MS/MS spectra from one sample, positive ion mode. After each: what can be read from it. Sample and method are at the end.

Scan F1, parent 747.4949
LARGE (over 33%): m/z 148.9973 [C2H7NaO4P+], 747.4930 [C41H73NaO8P+ precursor], 621.4863
MEDIUM (8 to 33%): m/z 623.4994 [C39H68NaO4+], 601.5181, 622.4884, 599.5033, 575.5027, 467.2519, 602.5250
Interpretation: [M+Na]+ of C41H73O8P; a weak lead is CCCCCC=CCC=CCCCCCCCC(=O)OCC(COP(=O)(O)OCC)OC(=O)CCCCCCCC=CCC=CCCCCC or something close to it. Likely class: Glycerophospholipids. Observed at 637 s.
Chance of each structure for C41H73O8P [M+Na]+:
  CCCCCC=CCC=CCCCCCCCC(=O)OCC(COP(=O)(O)OCC)OC(=O)CCCCCCCC=CCC=CCCCCC: 0.50
  CCCC=CCC=CCCCCCCCC(=O)OCC(COP(=O)(O)OCC)OC(=O)CCCCCCCCCC=CCC=CCCCCC: 0.07
  CCCCC=CCC=CCCCCCCCC(=O)OCC(COP(=O)(O)OCC)OC(=O)CCCCCCCC=CCC=CCCCCCC: 0.03
  other: 0.40

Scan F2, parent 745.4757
LARGE (over 33%): m/z 745.4753 [C41H71NaO8P+ precursor]
MEDIUM (8 to 33%): m/z 325.2097, 148.9973 [C2H7NaO4P+], 467.2519
SMALL (up to 8%): m/z 623.4908, 601.5152, 301.2118 [C18H30NaO2+], 489.2336 [C25H39NaO6P+], 465.2285, 621.4805
Interpretation: Ion C41H71NaO8P+, likely [M+Na]+ of C41H71O8P; structure open. Likely class: Glycerophospholipids. A better scan would help confirm this. Observed at 771 s.
Chance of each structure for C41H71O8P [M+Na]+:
  CCC=CCC=CCC=CCCCCCCCC(=O)OC(COC(=O)CCCCCCCC=CCC=CCCCCC)COP(=O)(O)OCC: 0.30
  other: 0.70

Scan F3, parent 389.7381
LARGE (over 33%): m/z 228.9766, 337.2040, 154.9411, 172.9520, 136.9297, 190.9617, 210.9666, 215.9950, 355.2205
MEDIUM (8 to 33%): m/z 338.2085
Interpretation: Reads as inorganic or metal-containing ion. Observed at 794 s.

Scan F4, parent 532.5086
LARGE (over 33%): m/z 276.2678 [C19H34N+]
MEDIUM (8 to 33%): m/z 277.2697, 256.2628 [C16H34NO+], 294.2796 [C19H36NO+]
SMALL (up to 8%): m/z 259.2405 [C19H31+], 532.5049 [C35H66NO2+ precursor], 352.3242, 257.2672, 514.5035, 264.2688
Interpretation: Ion C35H66NO2+, likely [M+H-H2O]+ of C35H67NO3; structure open. Observed at 673 s.

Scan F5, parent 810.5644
LARGE (over 33%): m/z 599.5038 [C37H68NaO4+], 600.5070
MEDIUM (8 to 33%): m/z 114.0908 [C6H12NO+], 601.5096
SMALL (up to 8%): m/z 263.2359, 212.0670, 337.2729, 810.5657 [C43H81NNaO11+ precursor], 95.0846, 123.1167
Interpretation: Tentative composition C43H81NNaO11+. This ion alone may not settle the call. Observed at 645 s.

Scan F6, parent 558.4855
LARGE (over 33%): m/z 538.5208, 282.2784 [C18H36NO+], 300.2892 [C18H38NO2+], 264.2673 [C18H34N+], 539.5222, 558.4857 [C36H64NO3+ precursor], 318.2982 [C18H40NO3+]
MEDIUM (8 to 33%): m/z 256.2613 [C16H34NO+], 283.2816, 301.2940
Interpretation: The ion is C36H64NO3+. Likely class: Fatty Acyls. A better scan would help confirm this. Observed at 658 s.

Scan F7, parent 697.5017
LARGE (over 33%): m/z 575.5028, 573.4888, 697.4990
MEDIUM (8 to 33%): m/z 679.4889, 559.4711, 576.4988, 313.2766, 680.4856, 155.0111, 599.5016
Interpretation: Mass differences fit H2O to 679.4889. Tentative formulas, best first: C38H69N2O9+ (score 0.24, explains 91%). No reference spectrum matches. Observed at 629 s.

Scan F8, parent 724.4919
LARGE (over 33%): m/z 724.4918 [C38H72NNaO8P+ precursor], 164.0075 [C2H8NNaO4P+], 148.9965 [C2H7NaO4P+], 583.4689, 561.4875, 681.4440 [C36H67NaO8P+], 120.9650, 597.4846
MEDIUM (8 to 33%): m/z 584.4727, 562.4906
Interpretation: Ion C38H72NNaO8P+, likely [M+Na]+ of C38H72NO8P; structure open. Likely class: Glycerophospholipids. A better scan would help confirm this. Observed at 783 s.

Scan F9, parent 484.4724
LARGE (over 33%): m/z 300.2897 [C18H38NO2+], 282.2782 [C18H36NO+]
MEDIUM (8 to 33%): m/z 484.4709 [C30H62NO3+ precursor], 228.2302 [C14H30NO+], 301.2919, 270.2787 [C17H36NO+], 283.2820, 252.2669 [C17H34N+], 264.2669 [C18H34N+], 481.5496
Interpretation: A weak lead: Cer 30:0;O2, C30H61NO3, [M+H]+. Observed at 648 s.

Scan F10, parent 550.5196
LARGE (over 33%): m/z 276.2682 [C19H34N+]
MEDIUM (8 to 33%): m/z 277.2704, 256.2623 [C16H34NO+], 294.2784 [C19H36NO+]
SMALL (up to 8%): m/z 259.2412 [C19H31+], 532.5082 [C35H66NO2+], 352.3209 [C22H42NO2+], 257.2664, 295.2818, 264.2664
Interpretation: A weak lead: Cer 35:2;O2, C35H67NO3, [M+H]+. Observed at 673 s.

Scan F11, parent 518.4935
LARGE (over 33%): m/z 276.2678 [C19H34N+]
MEDIUM (8 to 33%): m/z 242.2472 [C15H32NO+], 277.2700, 294.2807 [C19H36NO+]
SMALL (up to 8%): m/z 262.2509 [C18H32N+], 259.2444, 147.1156 [C11H15+], 243.2499, 338.3036, 518.4880 [C34H64NO2+ precursor]
Interpretation: Ion C34H64NO2+, likely [M+H-H2O]+ of C34H65NO3; structure open. A better scan would help confirm this. Observed at 656 s.

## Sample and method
Source given for the study: food metagenome
Instrument: maXis
This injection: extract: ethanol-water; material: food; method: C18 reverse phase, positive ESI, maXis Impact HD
Dataset: GFOP - Food - Plate1-26;28
